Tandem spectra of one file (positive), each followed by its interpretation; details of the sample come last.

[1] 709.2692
**Tall, >30%** 709.2671 [precursor]
**Medium, 10-30%** 347.0946 [C12H20NaO10+], 385.1620 [C20H26NaO6+]
**Short, <10%** 61.0759, 75.9293, 326.2063, 427.1754 [C24H27O7+], 527.1555 [C18H32NaO16+ loss of C14H14]
Assignment: Best ion formula, uncertain: C32H46NaO16+. Eluted at 4.3 min.

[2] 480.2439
**Tall, >30%** 149.0958 [C10H13O+], 427.1948 [C21H31O9+ loss of 2 H2O + NH3]
**Medium, 10-30%** 81.0704 [C6H9+], 83.0497 [C5H7O+], 121.1012 [C9H13+], 409.1850 [C21H29O8+ loss of H9NO3]
**Short, <10%** 57.0671, 84.0671, 97.0289 [C5H5O2+], 101.0600 [C5H9O2+], 129.0543 [C6H9O3+], 147.0649 [C6H11O4+], 167.1065 [C10H15O2+], 194.0778, 336.8177, 336.8524, 336.8944
Assignment: Best ion formula, uncertain: C21H38NO11+. Eluted at 4.2 min.

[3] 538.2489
**Tall, >30%** 149.0959 [C10H13O+], 193.1585 [C13H21O+]
**Medium, 10-30%** 99.0808 [C6H11O+], 471.1838 [C22H31O11+ loss of CH9NO2]
**Short, <10%** 133.1008 [C10H13+], 135.1168, 147.8817, 275.2031, 287.0755 [C12H15O8+], 336.8126, 336.8498, 336.8859
Assignment: Best ion formula, uncertain: C23H40NO13+. A better scan would help confirm this. Eluted at 4.2 min.

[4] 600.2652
**Tall, >30%** 97.0287 [C5H5O2+], 249.1118 [C14H17O4+]
**Medium, 10-30%** 151.0391 [C8H7O3+], 247.0590 [C13H11O5+], 265.0698 [C13H13O6+], 283.0818 [C13H15O7+]
**Short, <10%** 62.0621, 181.0491 [C9H9O4+], 377.7956, 534.8242, 563.4412
Assignment: [M+NH4]+ of C28H38O13; a weak lead is Lyoniresinol 9'-glucoside, COc1cc(C2c3c(cc(OC)c(O)c3OC)CC(CO)C2COC2OC(CO)C(O)C(O)C2O)cc(OC)c1O or something close to it. Eluted at 4.4 min.
Ranked candidates for C28H38O13 [M+NH4]+: Lyoniresinol 9'-glucoside, COc1cc(C2c3c(cc(OC)c(O)c3OC)CC(CO)C2COC2OC(CO)C(O)C(O)C2O)cc(OC)c1O, p=0.20; other, p=0.80

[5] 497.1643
**Tall, >30%** 167.0700 [C9H11O3+], 209.0804 [C11H13O4+]
**Medium, 10-30%** 85.0287 [C4H5O2+], 497.1617 [precursor]
**Short, <10%** 56.9955, 71.0496 [C4H7O+], 82.8728, 129.0545, 177.0548 [C10H9O3+], 224.0293, 317.2586, 336.8315, 336.8657, 336.9035, 337.0010, 435.7145
Assignment: Best ion formula, uncertain: C21H30NaO12+. A better scan would help confirm this. Eluted at 4.2 min.

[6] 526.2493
**Tall, >30%** 149.0959 [C10H13O+], 167.1064 [C10H15O2+], 311.1485, 329.1588 [C16H25O7+ loss of C6H15NO6]
**Medium, 10-30%** 81.0703 [C6H9+]
**Short, <10%** 57.0021, 86.0155, 88.0778, 89.9821, 111.0443, 121.1013 [C9H13+], 127.0392 [C6H7O3+], 130.1604, 174.8814, 201.8319, 293.1374, 336.8174, 336.8600, 336.9258, 503.0605
Assignment: [M+NH4]+ of C22H36O13; a weak lead is 6-O-Oleuropeoylsucrose, CC(C)(O)C1CC=C(C(=O)OCC2OC(OC3(CO)OC(CO)C(O)C3O)C(O)C(O)C2O)CC1 or something close to it. Class: Saccharolipids. Eluted at 3.8 min.
Ranked candidates for C22H36O13 [M+NH4]+: 6-O-Oleuropeoylsucrose, CC(C)(O)C1CC=C(C(=O)OCC2OC(OC3(CO)OC(CO)C(O)C3O)C(O)C(O)C2O)CC1, p=0.39; other, p=0.61

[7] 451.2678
**Tall, >30%** 253.1947 [C19H25+ loss of C6H14O7], 271.2053 [C19H27O+ loss of C6H12O6], 451.2672 [precursor]
**Medium, 10-30%** 85.0290 [C4H5O2+], 143.0853 [C11H11+], 145.1006 [C11H13+], 147.1169 [C11H15+], 159.1166 [C12H15+], 171.1168 [C13H15+], 209.0080 [C9H5O6+], 289.2172 [C19H29O2+ loss of C6H10O5], 415.2462 [C25H35O5+ loss of 2 H2O]
**Short, <10%** 69.0343 [C4H5O+], 81.0702 [C6H9+], 93.0702 [C7H9+], 95.0857 [C7H11+], 107.0858 [C8H11+], 119.0858 [C9H11+], 121.1009 [C9H13+], 127.0391 [C6H7O3+], 133.1013 [C10H13+], 145.0497 [C6H9O4+], 151.0751 [C9H11O2+], 157.1012 [C12H13+], 161.1322 [C12H17+], 173.1320 [C13H17+], 190.9975, 197.1324 [C15H17+], 211.1484 [C16H19+], 253.1676, 273.0407, 295.2049, 301.0339, 313.2154 [C21H29O2+ loss of C4H10O5], 323.0544, 341.0659
Assignment: Best ion formula, uncertain: C25H39O7+. Possibly formed in the source. Eluted at 4.6 min.

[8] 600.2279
**Tall, >30%** 97.0287 [C5H5O2+], 247.0597 [C13H11O5+], 265.0702 [C13H13O6+]
**Medium, 10-30%** 151.0387 [C8H7O3+], 181.0492 [C9H9O4+]
**Short, <10%** 219.0648, 283.0806 [C13H15O7+]
Assignment: [M+NH4]+ of C27H34O14; a weak lead is COc1cc(C(=O)OCC2(O)COC(OC3C(OCCc4ccc(O)cc4)OC(CO)C(O)C3O)C2O)ccc1O or something close to it. Class: Tannins. Eluted at 4.6 min.
Ranked candidates for C27H34O14 [M+NH4]+: COc1cc(C(=O)OCC2(O)COC(OC3C(OCCc4ccc(O)cc4)OC(CO)C(O)C3O)C2O)ccc1O, p=0.34; COc1cc(C(=O)OCC2(O)COC(OCC3OC(OCCc4ccc(O)cc4)C(O)C(O)C3O)C2O)ccc1O (in silico), p=0.06; other, p=0.60

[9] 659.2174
**Tall, >30%** 167.0701 [C9H11O3+], 209.0805 [C11H13O4+]
**Medium, 10-30%** 85.0288 [C4H5O2+]
**Short, <10%** 52.0058, 71.0498 [C4H7O+], 113.0922, 131.0498, 151.9691, 279.3332
Assignment: Best ion formula, uncertain: C27H40NaO17+. A better scan would help confirm this. Eluted at 3.8 min.

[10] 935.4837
**Tall, >30%** 287.2002 [C19H27O2+], 305.2102 [C19H29O3+]
**Medium, 10-30%** 69.0705 [C5H9+], 85.0288 [C4H5O2+], 115.0754 [C6H11O2+], 127.0390 [C6H7O3+], 145.0493 [C6H9O4+], 167.1072 [C10H15O2+], 251.1794 [C19H23+], 269.1893 [C19H25O+], 449.3254 [C27H45O5+], 773.4296 [C39H65O15+ loss of C6H10O5]
**Short, <10%** 75.0316, 81.0220, 87.8735, 89.0300, 97.0287 [C5H5O2+], 109.0651 [C7H9O+], 139.9646, 203.2600, 281.2296, 449.2673 [C29H37O4+], 467.2696, 611.3739, 702.7941, 708.6495, 767.2136, 818.4548, 830.9181, 863.6893
Assignment: Best ion formula, uncertain: C45H75O20+. Class: Steroids and steroid derivatives. Eluted at 4.4 min.
Ranked candidates: Ampeloside Bs1, CC1CCC2(OC1)OC1CC3C4CC(O)C5CC(OC6OC(CO)C(OC7OC(CO)C(O)C(OC8OC(CO)C(O)C(O)C8O)C7O)C(O)C6O)C(O)CC5(C)C4CCC3(C)C1C2C as [M+H]+, p=0.10; Ampeloside Bf2, CC(CCC1(O)OC2CC3C4CC(O)C5CC(OC6OC(CO)C(OC7OC(CO)C(O)C(O)C7O)C(O)C6O)C(O)CC5(C)C4CCC3(C)C2C1C)COC1OC(CO)C(O)C(O)C1O as [M+H-H2O]+, p=0.07; CC1CCC2(OC1)OC1C(O)C3C4CCC5CC(OC6OC(CO)C(OC7OC(CO)C(O)C(O)C7OC7OC(CO)C(O)C(O)C7O)C(O)C6O)C(O)CC5(C)C4CCC3(C)C1C2C as [M+H]+, p=0.06; CC(CCC1(O)OC2CC3C4CCC5CC(OC6OC(CO)C(O)C(O)C6OC6OC(CO)C(O)C(O)C6O)C(O)C(O)C5(C)C4CCC3(C)C2C1C)COC1OC(CO)C(O)C(O)C1O as [M+H-H2O]+, p=0.05; other, p=0.72

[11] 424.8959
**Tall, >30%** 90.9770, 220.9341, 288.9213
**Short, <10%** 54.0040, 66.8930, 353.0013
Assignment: Likely inorganic or metal-containing ion. A better scan would help confirm this. Eluted at 1.8 min.

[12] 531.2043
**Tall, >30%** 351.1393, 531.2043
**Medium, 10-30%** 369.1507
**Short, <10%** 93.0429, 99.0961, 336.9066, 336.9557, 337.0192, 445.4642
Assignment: Best ion formula, uncertain: C22H36NaO13+. Eluted at 3.8 min.

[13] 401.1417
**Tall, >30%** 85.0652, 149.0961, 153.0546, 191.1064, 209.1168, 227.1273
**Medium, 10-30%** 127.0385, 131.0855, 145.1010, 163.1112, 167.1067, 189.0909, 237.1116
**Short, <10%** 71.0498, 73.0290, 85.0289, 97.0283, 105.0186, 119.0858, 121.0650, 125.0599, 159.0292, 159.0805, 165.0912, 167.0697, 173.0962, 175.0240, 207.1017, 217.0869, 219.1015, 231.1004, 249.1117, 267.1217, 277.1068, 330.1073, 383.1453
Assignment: Fragments with one fitting formula: 153.0546 C8H9O3+, 149.0961 C10H13O+, 145.1010 C11H13+, 131.0855 C10H11+, 125.0599 C7H9O2+, 121.0650 C8H9O+, 119.0858 C9H11+, 85.0652 C5H9O+, 85.0289 C4H5O2+, 73.0290 C3H5O2+, 71.0498 C4H7O+. Ranked ion formulas (unconfirmed): C22H25O5S+, score 0.27; C16H26NaO10+, score 0.25. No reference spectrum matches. Eluted at 4.5 min.

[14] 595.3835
**Tall, >30%** 253.1945 [C19H25+], 271.2050 [C19H27O+], 289.2157 [C19H29O2+]
**Medium, 10-30%** 433.3309 [C27H45O4+ loss of C6H10O5], 451.2681 [C25H39O7+ loss of C8H16O2], 595.3799 [precursor]
**Short, <10%** 69.0705 [C5H9+], 85.0288 [C4H5O2+], 97.0287, 97.0650, 109.0651, 115.0753 [C6H11O2+], 121.1014, 127.0392, 135.1172, 143.0855, 145.0492, 145.1007, 147.1167 [C11H15+], 157.1014, 159.1165, 161.1319, 167.1066 [C10H15O2+], 171.1164, 173.1325, 201.1652, 243.2113, 273.2210, 273.9660, 283.2402, 287.0526, 313.2155, 397.3098, 415.2485, 415.3188, 546.4040
Assignment: Likely formula C33H54O9 ([M+H]+, ion C33H55O9+). Class: Steroids and steroid derivatives. Eluted at 4.6 min.

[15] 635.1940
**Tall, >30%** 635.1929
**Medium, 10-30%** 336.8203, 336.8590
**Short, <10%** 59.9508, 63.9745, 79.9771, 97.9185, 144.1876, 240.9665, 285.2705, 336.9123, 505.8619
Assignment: Best ion formula, uncertain: C28H36NaO15+. A better scan would help confirm this. Eluted at 4.3 min.

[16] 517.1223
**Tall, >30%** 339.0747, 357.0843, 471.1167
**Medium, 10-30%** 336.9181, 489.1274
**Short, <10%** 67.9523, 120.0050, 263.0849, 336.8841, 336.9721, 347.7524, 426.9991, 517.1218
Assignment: Precursor loses CO to 489.1274, CH2O2 to 471.1167. Ranked ion formulas (unconfirmed): C27H21N2O9+, score 0.24; C21H26ClN2O11+, score 0.20. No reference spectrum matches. Eluted at 3.4 min.

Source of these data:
Sample origin: Salvia apiana
Acquired on: Orbitrap Fusion
Sample: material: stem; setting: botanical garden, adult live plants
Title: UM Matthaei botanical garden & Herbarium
Keywords: Plant peptides
Repository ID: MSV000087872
